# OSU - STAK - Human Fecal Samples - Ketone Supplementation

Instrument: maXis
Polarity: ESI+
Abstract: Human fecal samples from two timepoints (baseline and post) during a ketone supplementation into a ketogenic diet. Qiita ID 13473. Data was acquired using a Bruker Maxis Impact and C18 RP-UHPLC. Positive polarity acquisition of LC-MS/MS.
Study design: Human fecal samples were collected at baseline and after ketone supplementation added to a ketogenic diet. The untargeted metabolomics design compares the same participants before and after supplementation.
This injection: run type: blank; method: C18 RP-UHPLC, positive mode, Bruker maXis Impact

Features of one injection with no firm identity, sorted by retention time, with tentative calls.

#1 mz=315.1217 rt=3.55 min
m/z 99.0457; rel_int 51
m/z 105.0341; rel_int 509; assignment C7H5O+ benzoyl
m/z 106.0362; rel_int 45
m/z 149.0593; rel_int 1000; assignment C9H9O2+ (*CCOC(=O)c1ccccc1)
m/z 150.0628; rel_int 177
Call: [M+H]+ of C18H18O5, probably Diethylene glycol dibenzoate, O=C(OCCOCCOC(=O)c1ccccc1)c1ccccc1.
Ranked candidates for C18H18O5 [M+H]+: Diethylene glycol dibenzoate, O=C(OCCOCCOC(=O)c1ccccc1)c1ccccc1 84%; not listed 16%

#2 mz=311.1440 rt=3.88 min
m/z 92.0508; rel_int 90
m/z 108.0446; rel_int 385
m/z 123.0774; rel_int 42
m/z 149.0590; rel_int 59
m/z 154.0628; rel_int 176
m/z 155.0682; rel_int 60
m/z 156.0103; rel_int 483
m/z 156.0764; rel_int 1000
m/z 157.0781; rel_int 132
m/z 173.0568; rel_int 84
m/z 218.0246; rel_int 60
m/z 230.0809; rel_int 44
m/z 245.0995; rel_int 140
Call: The ion at 156.0764 would be the monomer if this is a proton-bound dimer. Fragments with one fitting formula: 156.0764 C6H10N3O2+, 108.0446 C6H6NO+. No confident formula. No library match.

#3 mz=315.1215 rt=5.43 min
m/z 71.0536; rel_int 54
m/z 105.0350; rel_int 291
m/z 113.0577; rel_int 49
m/z 123.0817; rel_int 67
m/z 149.0592; rel_int 1000; assignment C9H9O2+ (*CCOC(=O)c1ccccc1)
m/z 150.0621; rel_int 177
m/z 175.0260; rel_int 55
m/z 183.0623; rel_int 74
Call: [M+H]+ of C18H18O5, probably Diethylene glycol dibenzoate, O=C(OCCOCCOC(=O)c1ccccc1)c1ccccc1. A better scan would help confirm this.
Ranked candidates for C18H18O5 [M+H]+: Diethylene glycol dibenzoate, O=C(OCCOCCOC(=O)c1ccccc1)c1ccccc1 87%; not listed 13%

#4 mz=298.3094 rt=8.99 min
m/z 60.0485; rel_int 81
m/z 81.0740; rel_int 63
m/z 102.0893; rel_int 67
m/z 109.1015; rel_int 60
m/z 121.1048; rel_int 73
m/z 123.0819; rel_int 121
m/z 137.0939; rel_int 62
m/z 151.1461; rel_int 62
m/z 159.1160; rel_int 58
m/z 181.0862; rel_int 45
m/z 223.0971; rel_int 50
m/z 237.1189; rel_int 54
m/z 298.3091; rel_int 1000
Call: Best ion formula, uncertain: C19H40NO+.

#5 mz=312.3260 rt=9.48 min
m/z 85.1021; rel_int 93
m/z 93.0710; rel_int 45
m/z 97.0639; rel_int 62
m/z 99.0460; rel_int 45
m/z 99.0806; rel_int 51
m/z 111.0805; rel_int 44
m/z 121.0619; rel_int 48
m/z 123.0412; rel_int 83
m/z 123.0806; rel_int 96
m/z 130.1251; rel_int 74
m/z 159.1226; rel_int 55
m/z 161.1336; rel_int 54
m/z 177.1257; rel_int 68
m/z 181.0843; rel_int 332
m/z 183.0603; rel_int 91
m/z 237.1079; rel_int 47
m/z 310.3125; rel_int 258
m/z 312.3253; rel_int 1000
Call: Best ion formula, uncertain: C20H42NO+. A better scan would help confirm this.

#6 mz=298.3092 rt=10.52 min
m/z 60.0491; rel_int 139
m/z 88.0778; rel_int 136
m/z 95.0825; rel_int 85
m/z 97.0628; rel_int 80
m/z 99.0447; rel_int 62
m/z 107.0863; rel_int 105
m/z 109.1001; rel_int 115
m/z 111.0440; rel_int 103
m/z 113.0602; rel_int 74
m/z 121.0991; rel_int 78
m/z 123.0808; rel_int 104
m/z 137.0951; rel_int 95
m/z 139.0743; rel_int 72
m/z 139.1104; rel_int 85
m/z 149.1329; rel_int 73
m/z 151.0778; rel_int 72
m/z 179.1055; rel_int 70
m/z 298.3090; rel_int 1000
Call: Best ion formula, uncertain: C19H40NO+. A better scan would help confirm this.

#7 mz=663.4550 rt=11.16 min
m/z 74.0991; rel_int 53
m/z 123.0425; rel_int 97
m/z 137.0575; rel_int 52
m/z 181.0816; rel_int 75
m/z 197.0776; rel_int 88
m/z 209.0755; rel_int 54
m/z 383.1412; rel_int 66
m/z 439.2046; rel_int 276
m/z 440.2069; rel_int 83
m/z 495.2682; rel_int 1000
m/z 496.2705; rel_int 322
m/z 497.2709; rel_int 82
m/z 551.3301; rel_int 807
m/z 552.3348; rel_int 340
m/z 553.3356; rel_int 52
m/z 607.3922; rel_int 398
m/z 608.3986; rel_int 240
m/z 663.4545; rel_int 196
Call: [M+H]+ of C42H63O4P, probably Tris(2,4-di-tert-butylphenyl)phosphate, CC(C)(C)c1ccc(OP(=O)(Oc2ccc(C(C)(C)C)cc2C(C)(C)C)Oc2ccc(C(C)(C)C)cc2C(C)(C)C)c(C(C)(C)C)c1.

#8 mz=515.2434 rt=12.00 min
m/z 74.0984; rel_int 301
m/z 121.0635; rel_int 230; assignment C6H7N3+•
m/z 123.0420; rel_int 1000
m/z 137.0573; rel_int 604
m/z 139.0727; rel_int 171
m/z 181.0818; rel_int 493; assignment C5H13N2O5+
m/z 183.0620; rel_int 214
m/z 195.0967; rel_int 519; assignment C6H15N2O5+
m/z 197.0768; rel_int 360; assignment C5H13N2O6+
m/z 209.0779; rel_int 280; assignment C7H9N6O2+
m/z 211.0913; rel_int 175
m/z 223.0946; rel_int 176; assignment C10H13N3O3+•
m/z 237.1083; rel_int 390
m/z 251.1256; rel_int 214; assignment C10H15N6O2+
m/z 255.1190; rel_int 347
m/z 267.1178; rel_int 332; assignment C9H19N2O7+
m/z 295.1505; rel_int 191
m/z 307.1517; rel_int 231; assignment C13H19N6O3+
Call: Best ion formula, uncertain: C21H35N6O9+. This spectrum alone may not be enough to confirm it.

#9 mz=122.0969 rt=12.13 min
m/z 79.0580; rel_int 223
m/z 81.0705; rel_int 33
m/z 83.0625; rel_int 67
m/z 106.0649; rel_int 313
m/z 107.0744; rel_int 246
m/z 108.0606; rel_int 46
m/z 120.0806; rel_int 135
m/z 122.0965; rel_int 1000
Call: Fragments with one fitting formula: 120.0806 C8H10N+, 106.0649 C7H8N+. Commonly read as 120.0806 (phenylalanine immonium), though other structures fit. No confident formula. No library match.

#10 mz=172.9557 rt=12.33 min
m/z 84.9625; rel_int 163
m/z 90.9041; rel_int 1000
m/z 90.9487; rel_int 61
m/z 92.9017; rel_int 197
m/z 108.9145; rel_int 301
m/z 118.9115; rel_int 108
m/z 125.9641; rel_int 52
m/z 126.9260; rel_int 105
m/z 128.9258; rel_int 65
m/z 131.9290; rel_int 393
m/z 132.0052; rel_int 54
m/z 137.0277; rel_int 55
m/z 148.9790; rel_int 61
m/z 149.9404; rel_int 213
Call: Reads as inorganic or metal-containing ion.
